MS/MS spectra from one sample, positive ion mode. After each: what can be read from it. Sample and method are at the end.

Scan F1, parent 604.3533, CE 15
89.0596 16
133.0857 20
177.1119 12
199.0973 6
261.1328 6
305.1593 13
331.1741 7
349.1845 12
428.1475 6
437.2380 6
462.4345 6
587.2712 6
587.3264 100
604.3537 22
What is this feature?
Mass differences fit NH3 to 587.3264. Fragments with one fitting formula: 133.0857 C6H13O3+, 89.0596 C4H9O2+. No confident formula. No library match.

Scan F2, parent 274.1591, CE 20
85.0286 15
105.0701 10 C8H9+
196.1122 100 C14H14N+ (loss of C6H6)
207.0089 5
215.1280 16
223.9040 12
232.9280 5
233.0695 6
241.9146 6
250.0391 10
250.9008 6
251.8992 15
269.9095 9
274.1590 93 C20H20N+ precursor
Which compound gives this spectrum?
Ion C20H20N+, likely [M+H]+ of C20H19N; structure open. A better scan would help confirm this. Confidence 0.92.
Possible structures for C20H19N [M+H]+ (probability): N-phenyl-2-(1-phenylethyl)aniline, CC(c1ccccc1)c1ccccc1Nc1ccccc1 0.36; CC(c1ccccc1)c1cccc(-c2ccccc2)c1N (in silico) 0.07; other 0.57

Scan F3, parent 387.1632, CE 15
66.0725 2
85.1077 1
98.9357 1
111.0767 2
169.9421 2
189.0543 2 C11H9O3+
193.1221 2 C12H17O2+
211.1307 28 C10H20NaO3+
215.0931 2
269.0116 2
270.0144 6
327.1080 2
355.2427 2
387.1625 100 C16H28NaO9+ precursor
What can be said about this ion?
Best ion formula, uncertain: C16H28NaO9+. Confidence 0.68.

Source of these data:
Source given for the study: Homo sapiens
Study: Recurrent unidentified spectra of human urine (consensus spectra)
